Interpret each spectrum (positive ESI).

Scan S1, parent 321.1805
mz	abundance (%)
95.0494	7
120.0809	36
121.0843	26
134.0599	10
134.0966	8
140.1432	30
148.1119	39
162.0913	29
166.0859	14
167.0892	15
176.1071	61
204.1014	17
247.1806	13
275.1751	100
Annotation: Tentative composition C17H25N2O4+. RT 4.5 min.
Peak assignments: m/z 95.0494 C6H7O+; m/z 120.0809 C8H10N+; m/z 134.0599 C8H8NO+; m/z 134.0966 C9H12N+; m/z 140.1432 C9H18N+; m/z 148.1119 C10H14N+; m/z 162.0913 C10H12NO+; m/z 166.0859 C9H12NO2+; m/z 176.1071 C11H14NO+; m/z 204.1014 C12H14NO2+; m/z 247.1806 C15H23N2O+ loss of C2H2O3; m/z 275.1751 C16H23N2O2+ loss of CH2O2

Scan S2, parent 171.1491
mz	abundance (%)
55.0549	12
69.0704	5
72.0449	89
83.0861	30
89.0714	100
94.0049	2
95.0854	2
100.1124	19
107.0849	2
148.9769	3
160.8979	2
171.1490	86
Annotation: C9H19N2O+; most likely C9H18N2O as [M+H]+. No structure assigned. RT 4.5 min.
Peak assignments: m/z 55.0549 C4H7+; m/z 69.0704 C5H9+; m/z 72.0449 C3H6NO+ loss of C6H13N; m/z 83.0861 C6H11+ loss of C3H8N2O; m/z 89.0714 C3H9N2O+ loss of C6H10; m/z 100.1124 C6H14N+ loss of C3H5NO; m/z 171.1490 C9H19N2O+ (precursor)
Structure candidates for C9H18N2O [M+H]+, most likely first: 3-Cyclohexyl-1,1-dimethylurea, CN(C)C(=O)NC1CCCCC1: 0.28; other: 0.72

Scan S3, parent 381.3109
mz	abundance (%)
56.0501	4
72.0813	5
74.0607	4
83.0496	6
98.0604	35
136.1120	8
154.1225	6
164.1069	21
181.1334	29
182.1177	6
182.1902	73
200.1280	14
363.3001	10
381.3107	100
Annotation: C22H41N2O3+; most likely C22H40N2O3 as [M+H]+. No structure assigned. RT 4.5 min.
Peak assignments: m/z 56.0501 C3H6N+; m/z 72.0813 C4H10N+; m/z 74.0607 C3H8NO+; m/z 83.0496 C5H7O+; m/z 98.0604 C5H8NO+; m/z 136.1120 C9H14N+; m/z 154.1225 C9H16NO+; m/z 164.1069 C10H14NO+; m/z 181.1334 C10H17N2O+; m/z 182.1177 C10H16NO2+; m/z 182.1902 C12H24N+; m/z 200.1280 C10H18NO3+; m/z 381.3107 C22H41N2O3+ (precursor)
Structure candidates for C22H40N2O3 [M+H]+, most likely first: CC1(C)CC2(CC(C)(C)N1O)OC1(CCCCCCCCCCC1)NC2=O: 0.29; CC1(C)CC2(CC(C)(CO)N1)OC1(CCCCCCCCCCC1)NC2=O (in silico): 0.04; other: 0.67

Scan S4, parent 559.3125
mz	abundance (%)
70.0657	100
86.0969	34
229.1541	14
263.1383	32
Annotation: Tentative composition C29H43N4O7+. RT 4.6 min.
Peak assignments: m/z 70.0657 C4H8N+; m/z 86.0969 C5H12N+

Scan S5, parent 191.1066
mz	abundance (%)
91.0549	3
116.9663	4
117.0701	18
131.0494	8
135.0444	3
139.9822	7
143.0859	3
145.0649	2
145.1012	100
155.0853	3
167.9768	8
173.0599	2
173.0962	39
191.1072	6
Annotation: [M+H]+ of C12H14O2, probably Butylphthalide, CCCCC1OC(=O)c2ccccc21. Class: Benzofurans. RT 4.6 min.
Peak assignments: m/z 117.0701 C9H9+ loss of C3H6O2; m/z 131.0494 C9H7O+ loss of C3H8O; m/z 145.1012 C11H13+ loss of CH2O2; m/z 173.0962 C12H13O+ loss of H2O; m/z 191.1072 C12H15O2+ (precursor)
Structure candidates for C12H14O2 [M+H]+, most likely first: Butylphthalide, CCCCC1OC(=O)c2ccccc21: 0.74; other: 0.26

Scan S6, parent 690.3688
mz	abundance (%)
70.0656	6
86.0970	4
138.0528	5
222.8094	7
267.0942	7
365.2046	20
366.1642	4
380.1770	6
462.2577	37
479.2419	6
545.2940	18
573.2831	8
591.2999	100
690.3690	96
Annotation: C32H53N5NaO10+; most likely C32H53N5O10 as [M+Na]+. No structure assigned. RT 4.6 min.
Peak assignments: m/z 70.0656 C4H8N+; m/z 86.0970 C5H12N+; m/z 138.0528 C5H9NNaO2+; m/z 267.0942 C7H15N4O7+; m/z 366.1642 C15H25N3NaO6+; m/z 479.2419 C27H36NaO6+; m/z 573.2831 C30H41N2O9+; m/z 591.2999 C27H44N4NaO9+ loss of C5H9NO; m/z 690.3690 C32H53N5NaO10+ (precursor)

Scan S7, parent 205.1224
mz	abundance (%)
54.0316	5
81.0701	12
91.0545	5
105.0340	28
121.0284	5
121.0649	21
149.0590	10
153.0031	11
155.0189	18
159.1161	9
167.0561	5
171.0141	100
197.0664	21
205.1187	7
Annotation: C13H17O2+; most likely C13H16O2 as [M+H]+. No structure assigned. RT 4.6 min.

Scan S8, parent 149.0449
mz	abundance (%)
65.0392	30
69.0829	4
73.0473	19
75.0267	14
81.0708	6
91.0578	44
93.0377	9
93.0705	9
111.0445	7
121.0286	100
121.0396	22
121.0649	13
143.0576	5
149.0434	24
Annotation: By mass alone: 121.0396 C6H5N2O+, 111.0445 C6H7O2+. Formula: undetermined. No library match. RT 4.6 min.

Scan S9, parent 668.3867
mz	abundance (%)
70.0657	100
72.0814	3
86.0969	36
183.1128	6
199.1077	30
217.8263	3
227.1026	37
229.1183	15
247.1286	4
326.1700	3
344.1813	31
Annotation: Tentative composition C32H54N5O10+. RT 4.6 min.
Peak assignments: m/z 70.0657 C4H8N+; m/z 86.0969 C5H12N+; m/z 183.1128 C9H15N2O2+; m/z 199.1077 C9H15N2O3+; m/z 227.1026 C10H15N2O4+; m/z 229.1183 C10H17N2O4+; m/z 247.1286 C10H19N2O5+

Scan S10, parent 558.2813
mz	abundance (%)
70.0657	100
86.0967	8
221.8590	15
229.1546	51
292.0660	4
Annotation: By mass alone: 86.0967 C5H12N+, 70.0657 C4H8N+. Tentative formulas, best first: C29H40N3O8+, score 0.21. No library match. RT 4.6 min.

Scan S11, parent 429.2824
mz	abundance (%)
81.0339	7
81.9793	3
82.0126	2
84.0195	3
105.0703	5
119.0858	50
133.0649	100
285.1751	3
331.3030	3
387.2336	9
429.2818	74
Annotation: By mass alone: 119.0858 C9H11+, 105.0703 C8H9+, 81.0339 C5H5O+. Tentative formulas, best first: C21H42NaO7+, score 0.48. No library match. RT 4.6 min.

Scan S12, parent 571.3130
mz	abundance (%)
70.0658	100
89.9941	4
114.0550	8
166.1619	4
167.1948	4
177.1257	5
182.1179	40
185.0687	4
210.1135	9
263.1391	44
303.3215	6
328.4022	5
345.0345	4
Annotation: By mass alone: 114.0550 C5H8NO2+, 70.0658 C4H8N+. Formula: undetermined. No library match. RT 4.7 min.

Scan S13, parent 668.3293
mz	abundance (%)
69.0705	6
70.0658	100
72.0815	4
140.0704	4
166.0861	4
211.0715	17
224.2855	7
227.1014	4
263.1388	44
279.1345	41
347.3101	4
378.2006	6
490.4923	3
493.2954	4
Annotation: C34H46N5O9+; most likely C34H45N5O9 as [M+H]+. No structure assigned. RT 4.7 min.
Peak assignments: m/z 69.0705 C5H9+; m/z 70.0658 C4H8N+; m/z 72.0815 C4H10N+; m/z 211.0715 C9H11N2O4+; m/z 263.1388 C14H19N2O3+; m/z 279.1345 C14H19N2O4+

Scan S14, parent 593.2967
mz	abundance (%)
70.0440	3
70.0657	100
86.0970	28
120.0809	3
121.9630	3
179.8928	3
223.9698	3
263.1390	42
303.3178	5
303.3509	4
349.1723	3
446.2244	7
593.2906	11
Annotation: By mass alone: 86.0970 C5H12N+, 70.0657 C4H8N+. Tentative formulas, best first: C32H41N4O7+, score 0.10. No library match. RT 4.7 min.

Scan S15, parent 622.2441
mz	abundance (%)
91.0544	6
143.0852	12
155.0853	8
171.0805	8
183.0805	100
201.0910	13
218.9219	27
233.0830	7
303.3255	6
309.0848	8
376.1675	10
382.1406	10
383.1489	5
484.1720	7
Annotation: By mass alone: 171.0805 C12H11O+, 91.0544 C7H7+. Formula: undetermined. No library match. RT 4.7 min.

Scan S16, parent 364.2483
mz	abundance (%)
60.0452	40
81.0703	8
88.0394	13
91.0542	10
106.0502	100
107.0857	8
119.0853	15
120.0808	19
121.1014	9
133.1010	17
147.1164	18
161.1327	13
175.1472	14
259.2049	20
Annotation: C21H34NO4+; most likely C21H33NO4 as [M+H]+. No structure assigned. Class: Carboxylic acids and derivatives. RT 4.7 min.
Peak assignments: m/z 60.0452 C2H6NO+; m/z 81.0703 C6H9+; m/z 88.0394 C3H6NO2+; m/z 91.0542 C7H7+; m/z 106.0502 C3H8NO3+; m/z 107.0857 C8H11+; m/z 119.0853 C9H11+; m/z 120.0808 C8H10N+; m/z 121.1014 C9H13+; m/z 133.1010 C10H13+; m/z 147.1164 C11H15+; m/z 161.1327 C12H17+

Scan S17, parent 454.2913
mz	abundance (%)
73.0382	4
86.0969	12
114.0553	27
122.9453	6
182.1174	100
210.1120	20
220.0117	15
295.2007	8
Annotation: By mass alone: 114.0553 C5H8NO2+, 86.0969 C5H12N+. Formula: undetermined. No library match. RT 4.7 min.

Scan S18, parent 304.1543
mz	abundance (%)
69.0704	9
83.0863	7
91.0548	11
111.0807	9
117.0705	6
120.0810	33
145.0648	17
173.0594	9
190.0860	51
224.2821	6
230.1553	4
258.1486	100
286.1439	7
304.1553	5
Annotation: C17H22NO4+; most likely C17H21NO4 as [M+H]+. No structure assigned. RT 4.8 min.
Peak assignments: m/z 69.0704 C5H9+; m/z 83.0863 C6H11+; m/z 91.0548 C7H7+; m/z 111.0807 C7H11O+; m/z 117.0705 C9H9+; m/z 120.0810 C8H10N+; m/z 145.0648 C10H9O+; m/z 173.0594 C11H9O2+; m/z 190.0860 C11H12NO2+; m/z 258.1486 C16H20NO2+ loss of CH2O2; m/z 286.1439 C17H20NO3+ loss of H2O; m/z 304.1553 C17H22NO4+ (precursor)
Structure candidates for C17H21NO4 [M+H]+, most likely first: 2-(3-benzyl-2,5-dioxopyrrolidin-1-yl)hexanoic acid, CCCCC(C(=O)O)N1C(=O)CC(Cc2ccccc2)C1=O: 0.18; CCCCC(C(=O)O)N1C(=O)C2C3C=CC(C4CC34)C2C1=O: 0.07; CCC(C)C(C(=O)O)N1C(=O)CC(Cc2ccccc2)C1=O (in silico): 0.05; other: 0.70

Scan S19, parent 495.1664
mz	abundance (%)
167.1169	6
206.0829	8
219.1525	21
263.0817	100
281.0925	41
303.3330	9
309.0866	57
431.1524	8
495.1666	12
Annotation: C28H23N4O5+; most likely C28H22N4O5 as [M+H]+. No structure assigned. RT 4.8 min.
Peak assignments: m/z 263.0817 C16H11N2O2+; m/z 281.0925 C16H13N2O3+; m/z 431.1524 C27H19N4O2+ loss of CH2O2 + H2O; m/z 495.1666 C28H23N4O5+ (precursor)
Structure candidates for C28H22N4O5 [M+H]+, most likely first: O=C(CN1C(=O)c2ccccc2N2C(=O)c3ccccc3C12)NC(Cc1c[nH]c2ccccc12)C(=O)O (in silico): 0.08; O=C(NC(Cc1c[nH]c2ccccc12)C(=O)O)c1cc2c([nH]c3ccccc32)c(-c2ccc(CO)o2)n1 (in silico): 0.06; other: 0.86

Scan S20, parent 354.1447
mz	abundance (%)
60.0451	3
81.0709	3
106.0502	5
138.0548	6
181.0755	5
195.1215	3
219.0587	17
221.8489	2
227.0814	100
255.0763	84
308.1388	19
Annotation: [M+H]+ of C19H19N3O4, probably CC(=O)c1nc(C(=O)NC(C(=O)O)C(C)C)cc2c1[nH]c1ccccc12. Class: Harmala alkaloids. RT 4.8 min.
Peak assignments: m/z 106.0502 C3H8NO3+; m/z 138.0548 C7H8NO2+; m/z 181.0755 C12H9N2+; m/z 227.0814 C13H11N2O2+; m/z 255.0763 C14H11N2O3+ loss of C5H9NO
Structure candidates for C19H19N3O4 [M+H]+, most likely first: CC(=O)c1nc(C(=O)NC(C(=O)O)C(C)C)cc2c1[nH]c1ccccc12: 0.72; other: 0.28

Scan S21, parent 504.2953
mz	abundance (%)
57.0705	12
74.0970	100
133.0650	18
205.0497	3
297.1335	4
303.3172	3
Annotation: Tentative formulas, best first: C28H42NO7+, score 0.67. Under C28H42NO7+: peaks explained: 133.0650 C9H9O+, 57.0705 C4H9+. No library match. RT 4.9 min.

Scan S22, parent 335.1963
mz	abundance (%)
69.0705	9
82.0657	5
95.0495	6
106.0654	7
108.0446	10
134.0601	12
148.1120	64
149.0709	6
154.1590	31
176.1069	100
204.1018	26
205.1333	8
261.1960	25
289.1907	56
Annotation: C18H27N2O4+; most likely C18H26N2O4 as [M+H]+. No structure assigned. Class: Carboxylic acids and derivatives. RT 4.9 min.
Peak assignments: m/z 69.0705 C5H9+; m/z 82.0657 C5H8N+; m/z 95.0495 C6H7O+; m/z 106.0654 C7H8N+; m/z 108.0446 C6H6NO+; m/z 134.0601 C8H8NO+; m/z 148.1120 C10H14N+; m/z 149.0709 C8H9N2O+; m/z 154.1590 C10H20N+; m/z 176.1069 C11H14NO+; m/z 204.1018 C12H14NO2+; m/z 205.1333 C12H17N2O+; m/z 261.1960 C16H25N2O+ loss of C2H2O3; m/z 289.1907 C17H25N2O2+ loss of CH2O2

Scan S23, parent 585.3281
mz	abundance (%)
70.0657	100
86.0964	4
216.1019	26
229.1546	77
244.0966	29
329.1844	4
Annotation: By mass alone: 70.0657 C4H8N+. Tentative formulas, best first: C31H45N4O7+, score 0.15. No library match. RT 4.9 min.

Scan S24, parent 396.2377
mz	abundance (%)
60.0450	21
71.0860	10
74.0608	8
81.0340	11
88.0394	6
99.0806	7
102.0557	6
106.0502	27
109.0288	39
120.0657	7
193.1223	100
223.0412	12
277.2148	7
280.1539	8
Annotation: Tentative composition C21H34NO6+. RT 4.9 min.
Peak assignments: m/z 60.0450 C2H6NO+; m/z 71.0860 C5H11+; m/z 74.0608 C3H8NO+; m/z 81.0340 C5H5O+; m/z 88.0394 C3H6NO2+; m/z 99.0806 C6H11O+; m/z 102.0557 C4H8NO2+; m/z 106.0502 C3H8NO3+; m/z 109.0288 C6H5O2+; m/z 120.0657 C4H10NO3+; m/z 193.1223 C12H17O2+

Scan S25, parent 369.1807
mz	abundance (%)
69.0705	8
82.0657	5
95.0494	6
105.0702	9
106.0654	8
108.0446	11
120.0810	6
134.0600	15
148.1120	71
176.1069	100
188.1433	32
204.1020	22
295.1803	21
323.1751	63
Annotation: C21H25N2O4+; most likely C21H24N2O4 as [M+H]+. No structure assigned. RT 4.9 min.
Peak assignments: m/z 69.0705 C5H9+; m/z 82.0657 C5H8N+; m/z 95.0494 C6H7O+; m/z 105.0702 C8H9+; m/z 106.0654 C7H8N+; m/z 108.0446 C6H6NO+; m/z 120.0810 C8H10N+; m/z 134.0600 C8H8NO+; m/z 148.1120 C10H14N+; m/z 176.1069 C11H14NO+; m/z 188.1433 C13H18N+; m/z 204.1020 C12H14NO2+; m/z 295.1803 C19H23N2O+ loss of C2H2O3

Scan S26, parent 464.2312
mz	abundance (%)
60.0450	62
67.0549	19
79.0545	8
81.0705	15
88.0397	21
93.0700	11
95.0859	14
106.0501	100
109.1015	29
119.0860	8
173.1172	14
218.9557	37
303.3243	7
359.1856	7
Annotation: By mass alone: 173.1172 C9H17O3+, 119.0860 C9H11+, 109.1015 C8H13+, 106.0501 C3H8NO3+, 95.0859 C7H11+, 93.0700 C7H9+, 88.0397 C3H6NO2+, 81.0705 C6H9+, 79.0545 C6H7+. Formula: undetermined. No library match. RT 4.9 min.

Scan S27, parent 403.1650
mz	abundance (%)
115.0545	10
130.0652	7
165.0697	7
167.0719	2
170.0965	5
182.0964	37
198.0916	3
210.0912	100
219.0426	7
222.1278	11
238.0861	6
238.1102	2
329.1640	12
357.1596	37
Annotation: C24H23N2O4+; most likely C24H22N2O4 as [M+H]+. No structure assigned. Class: Carboxylic acids and derivatives. RT 4.9 min.
Peak assignments: m/z 115.0545 C9H7+; m/z 130.0652 C9H8N+; m/z 165.0697 C13H9+; m/z 170.0965 C12H12N+; m/z 182.0964 C13H12N+; m/z 210.0912 C14H12NO+; m/z 222.1278 C16H16N+; m/z 238.0861 C15H12NO2+; m/z 357.1596 C23H21N2O2+ loss of CH2O2

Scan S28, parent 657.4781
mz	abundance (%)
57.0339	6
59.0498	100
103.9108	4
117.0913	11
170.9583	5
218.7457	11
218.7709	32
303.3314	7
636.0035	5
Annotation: [M+H]+ of C33H68O12, probably PPG (11), CC(O)COC(C)COC(C)COC(C)COC(C)COC(C)COC(C)COC(C)COC(C)COC(C)COC(C)CO. A better scan would help confirm this. RT 4.9 min.
Peak assignments: m/z 57.0339 C3H5O+; m/z 59.0498 C3H7O+; m/z 117.0913 C6H13O2+
Structure candidates for C33H68O12 [M+H]+, most likely first: PPG (11), CC(O)COC(C)COC(C)COC(C)COC(C)COC(C)COC(C)COC(C)COC(C)COC(C)COC(C)CO: 0.85; other: 0.15

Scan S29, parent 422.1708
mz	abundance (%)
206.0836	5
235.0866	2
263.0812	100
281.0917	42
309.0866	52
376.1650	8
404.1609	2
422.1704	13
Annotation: C23H24N3O5+; most likely C23H23N3O5 as [M+H]+. No structure assigned. RT 4.9 min.
Peak assignments: m/z 263.0812 C16H11N2O2+; m/z 281.0917 C16H13N2O3+; m/z 422.1704 C23H24N3O5+ (precursor)
Structure candidates for C23H23N3O5 [M+H]+, most likely first: CC(C)CC(NC(=O)c1cc2c([nH]c3ccccc32)c(-c2ccc(CO)o2)n1)C(=O)O (in silico): 0.11; CCC(C)C(NC(=O)c1cc2c([nH]c3ccccc32)c(-c2ccc(CO)o2)n1)C(=O)O (in silico): 0.08; other: 0.81

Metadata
The study covers: Botrytis cinerea, Bacillus subtilis
Instrument: Q Exactive HF
Method: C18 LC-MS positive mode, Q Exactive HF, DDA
Study: Botrytis-Bacillus - Interaction
